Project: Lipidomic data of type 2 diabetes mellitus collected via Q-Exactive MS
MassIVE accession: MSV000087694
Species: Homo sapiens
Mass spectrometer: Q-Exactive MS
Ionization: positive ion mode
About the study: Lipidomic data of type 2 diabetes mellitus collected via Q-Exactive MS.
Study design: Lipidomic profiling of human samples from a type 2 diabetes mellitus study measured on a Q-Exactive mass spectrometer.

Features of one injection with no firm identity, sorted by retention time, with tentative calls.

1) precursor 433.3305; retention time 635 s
strong (>30%): 57.071 [C4H9+] 71.086 [C5H11+] 85.102 [C6H13+] 89.060 149.023 [C8H5O3+] 167.070 [C9H11O3+]
medium (5-30%): 69.071 [C5H9+] 92.021 99.027 133.086 151.075 [C9H11O2+] 165.091 [C10H13O2+] 166.062 166.094 167.096 168.074 207.102 [C12H15O3+] 239.000 303.230 415.252 416.257
weak (<5%): 56.018 81.070 [C6H9+] 83.086 [C6H11+] 90.977 137.156 165.055 [C9H9O3+] 217.018
Assignment: Likely formula C27H44O4 ([M+H]+, ion C27H45O4+).

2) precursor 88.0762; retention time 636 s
strong (>30%): 70.066 [C4H8N+ (loss of H2O)] 88.076 [C4H10NO+ (precursor)]
medium (5-30%): 72.045 [C3H6NO+ (loss of CH4)]
weak (<5%): 72.081 72.999
Assignment: Likely formula C4H9NO ([M+H]+, ion C4H10NO+).

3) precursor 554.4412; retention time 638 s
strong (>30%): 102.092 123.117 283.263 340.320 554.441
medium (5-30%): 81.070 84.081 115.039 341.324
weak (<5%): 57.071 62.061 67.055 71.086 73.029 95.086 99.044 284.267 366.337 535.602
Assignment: Ion formula C32H60NO6+; adduct and structure open.

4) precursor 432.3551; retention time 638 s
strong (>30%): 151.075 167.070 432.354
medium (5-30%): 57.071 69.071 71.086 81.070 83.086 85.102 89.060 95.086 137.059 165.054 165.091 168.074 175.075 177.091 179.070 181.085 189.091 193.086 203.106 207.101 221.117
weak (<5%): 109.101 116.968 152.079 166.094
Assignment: By mass alone: 95.086 C7H11+, 89.060 C4H9O2+, 85.102 C6H13+, 83.086 C6H11+, 81.070 C6H9+, 71.086 C5H11+, 69.071 C5H9+. No formula scored well. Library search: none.

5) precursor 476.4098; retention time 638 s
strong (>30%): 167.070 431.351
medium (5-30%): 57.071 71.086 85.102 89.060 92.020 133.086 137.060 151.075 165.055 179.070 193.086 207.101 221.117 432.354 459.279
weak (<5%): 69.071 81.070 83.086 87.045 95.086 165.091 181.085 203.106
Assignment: By mass alone: 133.086 C6H13O3+, 89.060 C4H9O2+, 85.102 C6H13+, 71.086 C5H11+. Possible markers: 89.060 (polyethylene glycol unit). No formula scored well. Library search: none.

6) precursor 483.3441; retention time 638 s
strong (>30%): 483.344 [C29H48NaO4+ (precursor)]
medium (5-30%): 57.071 [C4H9+] 71.086 [C5H11+] 85.102 [C6H13+] 92.023 101.060 [C5H9O2+] 129.055 [C6H9O3+]
weak (<5%): 55.055 [C4H7+] 63.984 111.044 [C6H7O2+] 147.065 [C6H11O4+] 243.016 297.242 [C18H33O3+] 359.113 441.295
Assignment: Likely formula C29H48O4 ([M+Na]+, ion C29H48NaO4+). Likely class: Benzene and substituted derivatives. This ion alone may not settle the call.

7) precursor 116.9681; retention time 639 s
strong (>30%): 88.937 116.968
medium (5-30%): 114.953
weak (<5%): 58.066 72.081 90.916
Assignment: Likely inorganic or metal-containing ion.

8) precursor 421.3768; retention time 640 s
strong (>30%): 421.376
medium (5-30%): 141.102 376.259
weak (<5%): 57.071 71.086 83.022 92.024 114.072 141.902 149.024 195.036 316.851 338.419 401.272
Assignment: By mass alone: 141.102 C7H13N2O+, 71.086 C5H11+, 57.071 C4H9+. No formula scored well. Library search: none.

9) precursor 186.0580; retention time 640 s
strong (>30%): 186.058 [C8H12NO2S+ (precursor)]
medium (5-30%): 106.065 [C7H8N+ (loss of CH4O2S)]
weak (<5%): 84.960 88.022 [C3H6NS+ (loss of C5H6O2)] 92.021 93.058 [C6H7N+•] 102.970 125.000 126.091 [C7H12NO+ (loss of COS)] 130.159 168.047
Assignment: Best ion formula, uncertain: C8H12NO2S+.

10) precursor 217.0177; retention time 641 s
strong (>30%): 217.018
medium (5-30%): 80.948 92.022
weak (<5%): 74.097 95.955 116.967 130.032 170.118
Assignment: Likely inorganic or metal-containing ion. A better scan would help confirm this.

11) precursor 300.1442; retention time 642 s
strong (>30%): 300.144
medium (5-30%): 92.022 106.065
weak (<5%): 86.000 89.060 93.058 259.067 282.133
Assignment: Ranked ion formulas (unconfirmed): C14H22NO6+ 0.78. If right, neutral C14H21NO6, [M+H]+. Under C14H22NO6+: main product ions: 106.065 C7H8N+, 89.060 C4H9O2+. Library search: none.

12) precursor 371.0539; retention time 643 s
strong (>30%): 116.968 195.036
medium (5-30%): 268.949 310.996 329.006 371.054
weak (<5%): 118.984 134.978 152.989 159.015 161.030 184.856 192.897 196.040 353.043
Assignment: Likely metal adduct ion.

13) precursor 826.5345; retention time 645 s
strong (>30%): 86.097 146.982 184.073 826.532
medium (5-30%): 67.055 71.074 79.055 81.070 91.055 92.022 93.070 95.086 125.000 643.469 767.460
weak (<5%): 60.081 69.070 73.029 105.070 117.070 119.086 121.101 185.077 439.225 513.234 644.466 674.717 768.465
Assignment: By mass alone: 95.086 C7H11+, 93.070 C7H9+, 91.055 C7H7+, 86.097 C5H12N+, 81.070 C6H9+, 79.055 C6H7+, 67.055 C5H7+. No formula scored well. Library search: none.

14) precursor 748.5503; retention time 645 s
strong (>30%): 184.073 [C5H15NO4P+]
medium (5-30%): 86.097 [C5H12N+] 125.000 [C2H6O4P+] 748.544 [C40H79NO9P+ (precursor)]
weak (<5%): 60.081
Assignment: Probably PC 32:1;O, C40H78NO9P, as [M+H]+.

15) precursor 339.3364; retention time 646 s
strong (>30%): 296.331 [C20H42N+ (loss of HNCO)]
medium (5-30%): 57.071 [C4H9+] 69.071 [C5H9+] 71.086 [C5H11+] 83.086 [C6H11+] 97.102 [C7H13+] 297.335 339.340 [C21H43N2O+ (precursor)]
weak (<5%): 55.055 [C4H7+] 67.055 85.102 95.086 [C7H11+] 100.076 111.117
Assignment: [M+H]+ of C21H42N2O; a weak lead is [(Z)-icos-11-enyl]urea, CCCCCCCCC=CCCCCCCCCCCNC(N)=O or something close to it. Likely class: Carboximidic acids and derivatives.
Structure candidates for C21H42N2O [M+H]+, most likely first: [(Z)-icos-11-enyl]urea, CCCCCCCCC=CCCCCCCCCCCNC(N)=O (52%) | not listed (48%)
